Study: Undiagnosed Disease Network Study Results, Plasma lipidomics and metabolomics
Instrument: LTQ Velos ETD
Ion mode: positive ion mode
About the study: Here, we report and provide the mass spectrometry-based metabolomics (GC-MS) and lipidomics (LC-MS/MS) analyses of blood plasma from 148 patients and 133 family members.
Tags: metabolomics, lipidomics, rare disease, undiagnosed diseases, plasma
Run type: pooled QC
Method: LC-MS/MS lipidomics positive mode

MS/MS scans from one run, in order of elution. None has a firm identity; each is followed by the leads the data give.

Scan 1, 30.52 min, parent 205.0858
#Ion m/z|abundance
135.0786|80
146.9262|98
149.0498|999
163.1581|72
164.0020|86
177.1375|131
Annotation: Reads as siloxane background ion. This scan alone may not settle the call. Confidence 0.93.

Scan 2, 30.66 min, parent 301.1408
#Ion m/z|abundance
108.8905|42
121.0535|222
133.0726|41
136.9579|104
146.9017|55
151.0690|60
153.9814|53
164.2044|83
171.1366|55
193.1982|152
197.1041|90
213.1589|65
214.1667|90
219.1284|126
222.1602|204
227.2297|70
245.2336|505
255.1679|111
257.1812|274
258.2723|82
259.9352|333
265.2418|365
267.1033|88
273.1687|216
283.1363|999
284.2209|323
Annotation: Best ion formula, uncertain: C16H22NaO4+. This scan alone may not settle the call. Much of the strong signal is not assigned to this ion.

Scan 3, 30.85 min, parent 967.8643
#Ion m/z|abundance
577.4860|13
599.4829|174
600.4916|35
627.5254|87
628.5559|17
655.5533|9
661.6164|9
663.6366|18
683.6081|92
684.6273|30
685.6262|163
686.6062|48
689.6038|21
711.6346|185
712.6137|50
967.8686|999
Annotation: Best ion formula, uncertain: C63H115O6+. This scan alone may not settle the call.

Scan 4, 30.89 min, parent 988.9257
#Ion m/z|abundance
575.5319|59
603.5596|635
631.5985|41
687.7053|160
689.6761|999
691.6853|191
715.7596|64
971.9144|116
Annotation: Best ion formula, uncertain: C63H122NO6+. This scan alone may not settle the call.

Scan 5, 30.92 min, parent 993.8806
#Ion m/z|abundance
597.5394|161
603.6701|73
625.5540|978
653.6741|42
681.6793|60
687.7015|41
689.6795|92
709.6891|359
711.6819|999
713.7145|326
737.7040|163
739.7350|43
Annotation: The ion is C63H118NaO6+. This scan alone may not settle the call.

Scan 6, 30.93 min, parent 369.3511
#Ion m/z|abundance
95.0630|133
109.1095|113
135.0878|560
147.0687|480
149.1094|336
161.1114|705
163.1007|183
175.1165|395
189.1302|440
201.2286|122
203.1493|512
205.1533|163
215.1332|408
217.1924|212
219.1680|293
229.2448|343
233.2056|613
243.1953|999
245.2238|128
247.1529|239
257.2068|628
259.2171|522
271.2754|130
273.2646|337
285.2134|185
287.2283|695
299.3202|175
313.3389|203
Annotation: Best ion formula, uncertain: C27H45+. This scan alone may not settle the call. Much of the strong signal is not assigned to this ion.

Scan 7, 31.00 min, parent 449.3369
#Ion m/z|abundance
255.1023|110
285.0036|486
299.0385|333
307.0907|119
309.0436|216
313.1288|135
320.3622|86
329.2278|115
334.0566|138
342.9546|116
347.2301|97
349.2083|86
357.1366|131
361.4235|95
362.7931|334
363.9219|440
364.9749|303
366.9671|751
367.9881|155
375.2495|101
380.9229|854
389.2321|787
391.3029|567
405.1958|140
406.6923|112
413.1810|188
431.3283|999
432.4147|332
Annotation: Best ion formula, uncertain: C26H45N2O4+. Much of the strong signal is not assigned to this ion.

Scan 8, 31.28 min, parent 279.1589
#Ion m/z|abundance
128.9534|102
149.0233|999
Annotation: Ion C16H23O4+, likely [M+H]+ of C16H22O4; structure open. Class: Benzene and substituted derivatives. Confidence 0.98.
Possible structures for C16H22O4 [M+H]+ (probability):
  Dibutyl phthalate, CCCCOC(=O)c1ccccc1C(=O)OCCCC (0.30)
  Diisobutyl phthalate, CC(C)COC(=O)c1ccccc1C(=O)OCC(C)C (0.11)
  MEHP, CCCCC(CC)COC(=O)c1ccccc1C(=O)O (0.07)
  Octyl hydrogen phthalate, CCCCCCCCOC(=O)c1ccccc1C(=O)O (0.05)
  not listed (0.47)

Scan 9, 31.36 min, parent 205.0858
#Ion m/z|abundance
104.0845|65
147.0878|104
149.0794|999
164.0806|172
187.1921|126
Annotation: Best ion formula, uncertain: C12H13O3+. This scan alone may not settle the call. Much of the strong signal is not assigned to this ion.

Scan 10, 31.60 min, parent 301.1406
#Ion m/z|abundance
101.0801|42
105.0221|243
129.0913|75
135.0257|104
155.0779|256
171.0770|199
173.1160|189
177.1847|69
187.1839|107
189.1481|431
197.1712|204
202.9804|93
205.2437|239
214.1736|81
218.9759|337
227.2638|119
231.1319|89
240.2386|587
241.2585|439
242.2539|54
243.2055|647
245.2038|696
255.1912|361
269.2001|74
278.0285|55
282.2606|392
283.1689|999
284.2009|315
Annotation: Best ion formula, uncertain: C16H22NaO4+. This scan alone may not settle the call.

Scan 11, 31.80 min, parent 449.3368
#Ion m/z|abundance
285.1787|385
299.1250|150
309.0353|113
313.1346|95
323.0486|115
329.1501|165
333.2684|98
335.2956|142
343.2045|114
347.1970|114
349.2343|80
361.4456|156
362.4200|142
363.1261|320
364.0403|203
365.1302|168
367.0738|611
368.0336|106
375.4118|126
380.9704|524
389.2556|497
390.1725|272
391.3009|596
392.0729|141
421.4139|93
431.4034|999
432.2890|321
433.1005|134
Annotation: Best ion formula, uncertain: C26H45N2O4+. This scan alone may not settle the call. Much of the strong signal is not assigned to this ion.

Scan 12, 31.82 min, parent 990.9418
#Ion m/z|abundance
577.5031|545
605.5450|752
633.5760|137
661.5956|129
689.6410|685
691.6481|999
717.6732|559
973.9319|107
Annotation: The ion is C63H124NO6+.

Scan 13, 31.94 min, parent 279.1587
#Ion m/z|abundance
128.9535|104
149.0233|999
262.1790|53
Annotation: Ion C16H23O4+, likely [M+H]+ of C16H22O4; structure open. Class: Benzene and substituted derivatives. Confidence 0.98.
Possible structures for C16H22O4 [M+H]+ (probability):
  Dibutyl phthalate, CCCCOC(=O)c1ccccc1C(=O)OCCCC (0.30)
  Diisobutyl phthalate, CC(C)COC(=O)c1ccccc1C(=O)OCC(C)C (0.11)
  MEHP, CCCCC(CC)COC(=O)c1ccccc1C(=O)O (0.07)
  Octyl hydrogen phthalate, CCCCCCCCOC(=O)c1ccccc1C(=O)O (0.05)
  not listed (0.47)

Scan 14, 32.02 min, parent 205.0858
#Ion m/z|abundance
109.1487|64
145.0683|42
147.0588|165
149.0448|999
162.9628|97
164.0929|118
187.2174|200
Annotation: The ion is C12H13O3+. This scan alone may not settle the call. Much of the strong signal is not assigned to this ion.

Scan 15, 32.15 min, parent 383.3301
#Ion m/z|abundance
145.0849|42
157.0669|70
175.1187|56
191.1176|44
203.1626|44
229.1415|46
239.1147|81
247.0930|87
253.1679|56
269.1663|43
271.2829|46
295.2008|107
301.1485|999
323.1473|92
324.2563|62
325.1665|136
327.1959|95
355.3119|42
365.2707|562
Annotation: Best ion formula, uncertain: C27H43O+. This scan alone may not settle the call. Much of the strong signal is not assigned to this ion.

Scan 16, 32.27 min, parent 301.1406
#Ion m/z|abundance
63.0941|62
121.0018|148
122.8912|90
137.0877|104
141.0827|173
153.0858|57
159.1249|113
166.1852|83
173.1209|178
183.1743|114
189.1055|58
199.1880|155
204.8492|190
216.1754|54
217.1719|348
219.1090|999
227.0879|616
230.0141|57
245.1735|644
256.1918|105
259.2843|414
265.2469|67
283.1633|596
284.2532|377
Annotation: Best ion formula, uncertain: C16H22NaO4+. This scan alone may not settle the call.

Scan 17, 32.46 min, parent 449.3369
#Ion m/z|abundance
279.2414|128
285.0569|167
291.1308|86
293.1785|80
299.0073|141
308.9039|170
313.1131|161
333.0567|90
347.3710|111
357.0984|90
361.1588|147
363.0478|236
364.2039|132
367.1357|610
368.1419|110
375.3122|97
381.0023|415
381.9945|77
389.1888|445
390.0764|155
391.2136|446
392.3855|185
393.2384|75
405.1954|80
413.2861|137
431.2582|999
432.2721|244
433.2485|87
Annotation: Best ion formula, uncertain: C26H45N2O4+. This scan alone may not settle the call. Much of the strong signal is not assigned to this ion.

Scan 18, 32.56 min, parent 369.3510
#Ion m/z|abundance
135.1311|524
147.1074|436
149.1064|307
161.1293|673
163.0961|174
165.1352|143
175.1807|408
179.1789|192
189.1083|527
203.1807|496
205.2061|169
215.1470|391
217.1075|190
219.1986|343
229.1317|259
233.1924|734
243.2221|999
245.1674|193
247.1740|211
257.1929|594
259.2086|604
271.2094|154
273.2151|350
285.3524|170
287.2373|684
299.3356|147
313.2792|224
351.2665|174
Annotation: The ion is C27H45+. This scan alone may not settle the call. Much of the strong signal is not assigned to this ion.

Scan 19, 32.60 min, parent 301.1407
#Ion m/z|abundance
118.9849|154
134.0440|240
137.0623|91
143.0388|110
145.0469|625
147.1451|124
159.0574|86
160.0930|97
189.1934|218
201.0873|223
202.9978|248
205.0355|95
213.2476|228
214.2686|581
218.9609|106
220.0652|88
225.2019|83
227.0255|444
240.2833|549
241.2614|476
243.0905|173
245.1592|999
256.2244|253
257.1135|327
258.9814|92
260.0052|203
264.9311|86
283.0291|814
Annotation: Best ion formula, uncertain: C16H22NaO4+. This scan alone may not settle the call.
